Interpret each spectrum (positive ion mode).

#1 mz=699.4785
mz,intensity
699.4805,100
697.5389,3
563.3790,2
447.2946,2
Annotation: Tentative composition C40H68NaO8+. This scan alone may not settle the call. Retention 8.7 min.

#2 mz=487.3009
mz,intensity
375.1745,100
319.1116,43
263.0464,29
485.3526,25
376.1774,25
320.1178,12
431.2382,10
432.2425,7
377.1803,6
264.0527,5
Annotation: [M+H]+ of C29H43O4P; best candidate, uncertain: CC(C)(C)c1cc2c(c(C(C)(C)C)c1)OP(=O)(O)Oc1c(cc(C(C)(C)C)cc1C(C)(C)C)C2. Retention 7.4 min.
Candidates for C29H43O4P [M+H]+, with the chance of each: CC(C)(C)c1cc2c(c(C(C)(C)C)c1)OP(=O)(O)Oc1c(cc(C(C)(C)C)cc1C(C)(C)C)C2 (57%); none of these (43%)
Annotated peaks: m/z 319.1116 C17H20O4P+ (loss of C12H24); m/z 375.1745 C21H28O4P+ (loss of C8H16); m/z 431.2382 C25H36O4P+ (loss of C4H8)

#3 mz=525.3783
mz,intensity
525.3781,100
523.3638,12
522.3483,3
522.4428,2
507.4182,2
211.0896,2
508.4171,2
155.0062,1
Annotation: Ion formula C28H54NaO7+; adduct and structure open. This scan alone may not settle the call. Retention 8.1 min.

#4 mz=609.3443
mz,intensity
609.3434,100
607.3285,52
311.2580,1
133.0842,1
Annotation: Tentative composition C34H50NaO8+. Retention 6.9 min.

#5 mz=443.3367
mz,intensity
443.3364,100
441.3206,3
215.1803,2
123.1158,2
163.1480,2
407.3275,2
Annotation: Likely formula C23H48O6 ([M+Na]+, ion C23H48NaO6+). Another ion of the same compound would help confirm this. Retention 7.3 min.
Annotated peaks: m/z 163.1480 C12H19+; m/z 215.1803 C16H23+; m/z 443.3364 C23H48NaO6+ precursor

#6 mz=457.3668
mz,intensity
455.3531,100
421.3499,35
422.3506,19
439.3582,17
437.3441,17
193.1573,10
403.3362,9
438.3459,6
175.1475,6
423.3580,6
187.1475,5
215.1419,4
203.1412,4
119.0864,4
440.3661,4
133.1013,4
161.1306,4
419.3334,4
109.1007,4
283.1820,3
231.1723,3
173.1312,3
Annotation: Candidate ion formulas, none certain: C30H49O3+ (score 0.89, explains 94%). If C30H49O3+: peaks explained: 439.3582 C30H47O2+, 421.3499 C30H45O+, 403.3362 C30H43+, 215.1419 C15H19O+, 203.1412 C14H19O+, 193.1573 C13H21O+, 187.1475 C14H19+, 175.1475 C13H19+, 133.1013 C10H13+, 119.0864 C9H11+. Precursor loses H2O to 439.3582. Retention 7.6 min.

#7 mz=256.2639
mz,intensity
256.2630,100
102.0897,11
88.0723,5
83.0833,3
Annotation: Likely Palmitamide, CCCCCCCCCCCCCCCC(N)=O or a close isomer (C16H33NO, [M+H]+). This scan alone may not settle the call. Retention 7.3 min.
Candidates for C16H33NO [M+H]+, with the chance of each: Palmitamide, CCCCCCCCCCCCCCCC(N)=O (43%); N-tetradecylacetamide, CCCCCCCCCCCCCCNC(C)=O (3%); none of these (54%)
Annotated peaks: m/z 102.0897 C5H12NO+ (loss of C11H22); m/z 256.2630 C16H34NO+ precursor

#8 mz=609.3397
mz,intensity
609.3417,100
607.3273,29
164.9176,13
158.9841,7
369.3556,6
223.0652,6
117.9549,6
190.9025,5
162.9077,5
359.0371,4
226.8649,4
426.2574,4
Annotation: Tentative composition C34H50NaO8+. This scan alone may not settle the call. Retention 10.1 min.

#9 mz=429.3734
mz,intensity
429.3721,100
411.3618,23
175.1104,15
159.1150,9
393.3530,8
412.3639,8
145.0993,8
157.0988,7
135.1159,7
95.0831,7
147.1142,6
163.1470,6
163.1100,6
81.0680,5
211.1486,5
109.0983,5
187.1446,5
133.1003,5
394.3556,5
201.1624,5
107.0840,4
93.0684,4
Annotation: Tentatively CCC(CCC(C)C1CCC2C3C(=O)C=C4CC(O)CCC4(C)C3CCC12C)C(C)C or a related isomer (C29H48O2, [M+H]+). Retention 9.1 min.
Candidates for C29H48O2 [M+H]+, with the chance of each: CCC(CCC(C)C1CCC2C3C(=O)C=C4CC(O)CCC4(C)C3CCC12C)C(C)C (24%); 6alpha-hydroxystigmast-4-en-3-one, CCC(CCC(C)C1CCC2C3CC(O)C4=CC(=O)CCC4(C)C3CCC12C)C(C)C (10%); CCC(CCC(C)C1CCC2C3C(C=O)=C4CC(O)CCC4(C)C3CCC12C)C(C)C (5%); none of these (61%)
Annotated peaks: m/z 93.0684 C7H9+; m/z 107.0840 C8H11+; m/z 133.1003 C10H13+; m/z 135.1159 C10H15+; m/z 163.1470 C12H19+; m/z 175.1104 C12H15O+; m/z 201.1624 C15H21+; m/z 211.1486 C16H19+; m/z 393.3530 C29H45+ (loss of 2 H2O); m/z 411.3618 C29H47O+ (loss of H2O); m/z 429.3721 C29H49O2+ precursor

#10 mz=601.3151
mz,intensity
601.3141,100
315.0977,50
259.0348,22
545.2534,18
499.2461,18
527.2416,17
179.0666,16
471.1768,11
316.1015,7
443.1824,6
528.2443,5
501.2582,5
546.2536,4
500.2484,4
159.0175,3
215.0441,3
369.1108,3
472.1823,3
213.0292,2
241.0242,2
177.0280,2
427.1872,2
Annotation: Likely formula C28H51O10P ([M+Na]+, ion C28H51NaO10P+). This scan alone may not settle the call. Retention 7.8 min.
Annotated peaks: m/z 159.0175 C4H9NaO3P+; m/z 177.0280 C4H11NaO4P+; m/z 179.0666 C8H12NaO3+; m/z 215.0441 C7H13NaO4P+; m/z 369.1108 C15H23NaO7P+; m/z 427.1872 C19H33NaO7P+ (loss of C9H18O3); m/z 443.1824 C19H33NaO8P+ (loss of C9H18O2); m/z 471.1768 C20H33NaO9P+ (loss of C8H18O); m/z 527.2416 C24H41NaO9P+ (loss of C4H10O); m/z 545.2534 C24H43NaO10P+ (loss of C4H8); m/z 601.3141 C28H51NaO10P+ precursor

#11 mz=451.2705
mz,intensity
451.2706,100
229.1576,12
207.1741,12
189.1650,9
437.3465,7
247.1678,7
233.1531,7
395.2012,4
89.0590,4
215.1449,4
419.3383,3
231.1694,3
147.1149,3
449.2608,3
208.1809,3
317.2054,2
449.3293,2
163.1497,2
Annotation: Candidate ion formulas, none certain: C26H35N4O3+ (score 0.10, explains 78%). Small ions: 163.1497 C12H19+, 89.0590 C4H9O2+. Retention 7.2 min.

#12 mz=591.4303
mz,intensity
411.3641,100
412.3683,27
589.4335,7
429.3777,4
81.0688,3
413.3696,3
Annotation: Tentative composition C35H59O7+. This scan alone may not settle the call. Retention 7.5 min.
Candidates for C35H58O7 [M+H]+, with the chance of each: CCC(CCC(C)C1CCC2C3C(=O)C=C4CC(OC5OC(CO)C(O)C(O)C5O)CCC4(C)C3CCC12C)C(C)C (18%); none of these (82%)
Annotated peaks: m/z 411.3641 C29H47O+ (loss of C6H12O6)

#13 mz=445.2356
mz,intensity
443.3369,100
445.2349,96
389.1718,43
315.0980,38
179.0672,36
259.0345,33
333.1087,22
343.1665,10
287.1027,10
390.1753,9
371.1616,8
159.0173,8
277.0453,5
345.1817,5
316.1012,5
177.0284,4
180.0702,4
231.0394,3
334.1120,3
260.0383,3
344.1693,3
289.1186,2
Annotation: Tentative composition C20H39NaO7P+. This scan alone may not settle the call. Retention 7.0 min.
Annotated peaks: m/z 159.0173 C4H9NaO3P+; m/z 177.0284 C4H11NaO4P+; m/z 179.0672 C8H12NaO3+; m/z 259.0345 C8H13NaO6P+ (loss of C12H26O); m/z 277.0453 C8H15NaO7P+ (loss of C12H24); m/z 287.1027 C11H21NaO5P+ (loss of C9H18O2); m/z 315.0980 C12H21NaO6P+ (loss of C8H18O); m/z 333.1087 C12H23NaO7P+ (loss of C8H16); m/z 371.1616 C16H29NaO6P+ (loss of C4H10O); m/z 389.1718 C16H31NaO7P+ (loss of C4H8); m/z 445.2349 C20H39NaO7P+ precursor

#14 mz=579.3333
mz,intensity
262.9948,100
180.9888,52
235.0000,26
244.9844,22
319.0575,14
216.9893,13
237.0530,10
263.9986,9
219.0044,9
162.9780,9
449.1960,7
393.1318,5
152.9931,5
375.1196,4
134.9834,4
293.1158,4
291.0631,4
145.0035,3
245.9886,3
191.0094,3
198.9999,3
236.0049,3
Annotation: Tentative composition C28H52O10P+. Another ion of the same compound would help confirm this. Retention 7.8 min.
Annotated peaks: m/z 152.9931 C3H6O5P+; m/z 162.9780 C4H4O5P+; m/z 180.9888 C4H6O6P+; m/z 216.9893 C7H6O6P+; m/z 219.0044 C7H8O6P+; m/z 235.0000 C7H8O7P+; m/z 244.9844 C8H6O7P+; m/z 262.9948 C8H8O8P+; m/z 393.1318 C16H26O9P+ (loss of C12H26O); m/z 449.1960 C20H34O9P+ (loss of C8H18O)

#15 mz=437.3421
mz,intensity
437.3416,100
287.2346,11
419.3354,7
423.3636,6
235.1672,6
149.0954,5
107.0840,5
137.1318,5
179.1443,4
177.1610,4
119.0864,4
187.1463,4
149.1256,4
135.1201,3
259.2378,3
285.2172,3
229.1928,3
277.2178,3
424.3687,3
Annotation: Ion formula C30H45O2+; adduct and structure open. This scan alone may not settle the call. Retention 8.5 min.
Annotated peaks: m/z 107.0840 C8H11+; m/z 119.0864 C9H11+; m/z 137.1318 C10H17+; m/z 149.0954 C10H13O+; m/z 179.1443 C12H19O+; m/z 187.1463 C14H19+; m/z 229.1928 C17H25+; m/z 235.1672 C15H23O2+; m/z 277.2178 C18H29O2+ (loss of C12H16); m/z 287.2346 C20H31O+ (loss of C10H14O); m/z 419.3354 C30H43O+ (loss of H2O); m/z 437.3416 C30H45O2+ precursor

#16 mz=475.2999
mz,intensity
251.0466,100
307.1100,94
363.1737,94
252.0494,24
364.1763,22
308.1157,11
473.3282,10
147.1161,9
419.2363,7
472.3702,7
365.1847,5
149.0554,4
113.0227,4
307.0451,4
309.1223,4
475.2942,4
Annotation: Likely formula C28H43O4P ([M+H]+, ion C28H44O4P+). Likely class: Organic phosphoric acids and derivatives. Retention 7.6 min.
Candidates for C28H43O4P [M+H]+, with the chance of each: bis(2,4-ditert-butylphenyl) hydrogen phosphate, CC(C)(C)c1ccc(OP(=O)(O)Oc2ccc(C(C)(C)C)cc2C(C)(C)C)c(C(C)(C)C)c1 (30%); bis(2,6-ditert-butylphenyl) hydrogen phosphate, CC(C)(C)c1cccc(C(C)(C)C)c1OP(=O)(O)Oc1c(C(C)(C)C)cccc1C(C)(C)C (7%); CC(C)(C)CC(C)(C)c1ccc(OP(=O)(O)Oc2ccc(C(C)(C)CC(C)(C)C)cc2)cc1 (4%); bis(3,5-ditert-butylphenyl) hydrogen phosphate, CC(C)(C)c1cc(OP(=O)(O)Oc2cc(C(C)(C)C)cc(C(C)(C)C)c2)cc(C(C)(C)C)c1 (3%); none of these (56%)
Annotated peaks: m/z 147.1161 C11H15+; m/z 307.1100 C16H20O4P+ (loss of C12H24); m/z 309.1223 C16H22O4P+ (loss of C12H22); m/z 363.1737 C20H28O4P+ (loss of C8H16); m/z 365.1847 C20H30O4P+ (loss of C8H14); m/z 419.2363 C24H36O4P+ (loss of C4H8); m/z 475.2942 C28H44O4P+ precursor

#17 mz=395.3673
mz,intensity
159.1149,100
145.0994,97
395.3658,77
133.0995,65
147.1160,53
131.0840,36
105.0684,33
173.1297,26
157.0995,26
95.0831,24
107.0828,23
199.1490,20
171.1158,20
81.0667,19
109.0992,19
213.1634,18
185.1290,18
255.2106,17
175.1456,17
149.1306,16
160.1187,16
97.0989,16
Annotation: Tentative composition C29H47+. Another ion of the same compound would help confirm this. Much of the strong signal is not assigned to this ion. Retention 8.9 min.

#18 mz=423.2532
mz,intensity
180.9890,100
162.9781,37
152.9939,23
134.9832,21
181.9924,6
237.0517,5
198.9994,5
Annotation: [M+H]+ of C20H39O7P; best candidate, uncertain: dibutyl 2-dibutoxyphosphorylbutanedioate, CCCCOC(=O)CC(C(=O)OCCCC)P(=O)(OCCCC)OCCCC. Retention 7.0 min.
Candidates for C20H39O7P [M+H]+, with the chance of each: dibutyl 2-dibutoxyphosphorylbutanedioate, CCCCOC(=O)CC(C(=O)OCCCC)P(=O)(OCCCC)OCCCC (64%); none of these (36%)
Annotated peaks: m/z 134.9832 C3H4O4P+; m/z 152.9939 C3H6O5P+; m/z 162.9781 C4H4O5P+; m/z 180.9890 C4H6O6P+; m/z 198.9994 C4H8O7P+; m/z 237.0517 C8H14O6P+ (loss of C12H26O)

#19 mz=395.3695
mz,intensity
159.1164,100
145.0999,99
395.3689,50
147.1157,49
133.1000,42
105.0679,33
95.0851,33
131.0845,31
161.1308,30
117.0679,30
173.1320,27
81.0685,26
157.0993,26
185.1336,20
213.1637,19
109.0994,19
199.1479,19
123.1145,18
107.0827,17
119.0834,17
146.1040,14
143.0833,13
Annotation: Tentative composition C29H47+. Retention 7.3 min.
Candidates, with the chance of each: Ikshusterol, CCC(CCC(C)C1CCC2C3C(O)C=C4CC(O)CCC4(C)C3CCC12C)C(C)C as [M+H-2H2O]+ (19%); Stigmast-4-ene-3,6-diol, CCC(CCC(C)C1CCC2C3CC(O)C4=CC(O)CCC4(C)C3CCC12C)C(C)C as [M+H-2H2O]+ (4%); CCC(CCC(C)C1CCC2C3C=CC4=CC=CCC4(C)C3CCC12C)C(C)C as [M+H]+ (4%); none of these (73%)
Annotated peaks: m/z 81.0685 C6H9+; m/z 95.0851 C7H11+; m/z 131.0845 C10H11+; m/z 133.1000 C10H13+; m/z 145.0999 C11H13+; m/z 147.1157 C11H15+; m/z 159.1164 C12H15+; m/z 173.1320 C13H17+; m/z 185.1336 C14H17+; m/z 199.1479 C15H19+ (loss of C14H28); m/z 213.1637 C16H21+ (loss of C13H26); m/z 395.3689 C29H47+ precursor

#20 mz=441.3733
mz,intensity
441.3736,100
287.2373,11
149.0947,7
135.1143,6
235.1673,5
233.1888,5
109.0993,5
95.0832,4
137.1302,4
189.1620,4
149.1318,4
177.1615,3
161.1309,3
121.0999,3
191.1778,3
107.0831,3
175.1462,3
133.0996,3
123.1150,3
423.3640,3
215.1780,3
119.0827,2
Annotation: Likely formula C30H48O2 ([M+H]+, ion C30H49O2+). This scan alone may not settle the call. Retention 8.5 min.
Candidates for C30H48O2 [M+H]+, with the chance of each: 11-oxo-alpha-amyrin, CC1CCC2(C)CCC3(C)C(=CC(=O)C4C5(C)CCC(O)C(C)(C)C5CCC43C)C2C1C (24%); Betulinaldehyde, C=C(C)C1CCC2(C=O)CCC3(C)C(CCC4C5(C)CCC(O)C(C)(C)C5CCC43C)C12 (3%); none of these (73%)
Annotated peaks: m/z 121.0999 C9H13+; m/z 133.0996 C10H13+; m/z 149.0947 C10H13O+; m/z 149.1318 C11H17+; m/z 161.1309 C12H17+; m/z 189.1620 C14H21+; m/z 191.1778 C14H23+; m/z 215.1780 C16H23+; m/z 233.1888 C16H25O+; m/z 235.1673 C15H23O2+; m/z 287.2373 C20H31O+ (loss of C10H18O); m/z 423.3640 C30H47O+ (loss of H2O); m/z 441.3736 C30H49O2+ precursor

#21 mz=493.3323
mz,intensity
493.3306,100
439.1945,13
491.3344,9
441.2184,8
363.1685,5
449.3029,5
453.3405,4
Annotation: Tentative composition C30H46NaO4+. Another ion of the same compound would help confirm this. Retention 7.6 min.

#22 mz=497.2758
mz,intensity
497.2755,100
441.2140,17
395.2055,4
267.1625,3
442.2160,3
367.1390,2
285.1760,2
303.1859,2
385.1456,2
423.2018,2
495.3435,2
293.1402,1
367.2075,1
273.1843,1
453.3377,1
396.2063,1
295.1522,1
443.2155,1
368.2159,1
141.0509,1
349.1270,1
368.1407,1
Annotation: Likely formula C24H42O9 ([M+Na]+, ion C24H42NaO9+). Another ion of the same compound would help confirm this. Retention 7.2 min.
Annotated peaks: m/z 267.1625 C15H23O4+; m/z 367.1390 C16H24NaO8+ (loss of C8H18O); m/z 367.2075 C18H32NaO6+ (loss of C6H10O3); m/z 385.1456 C16H26NaO9+ (loss of C8H16); m/z 423.2018 C20H32NaO8+ (loss of C4H10O); m/z 441.2140 C20H34NaO9+ (loss of C4H8); m/z 497.2755 C24H42NaO9+ precursor

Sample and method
Source: Homo sapiens
MS platform: maXis
Study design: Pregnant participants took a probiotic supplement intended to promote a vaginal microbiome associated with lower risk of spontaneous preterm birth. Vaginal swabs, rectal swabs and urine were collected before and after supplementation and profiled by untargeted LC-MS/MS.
Run details: clinical group: pregnant; material: rectal swab; treatment: after probiotic supplement; method: C18 RP-UHPLC, positive, Bruker maXis Impact
Study: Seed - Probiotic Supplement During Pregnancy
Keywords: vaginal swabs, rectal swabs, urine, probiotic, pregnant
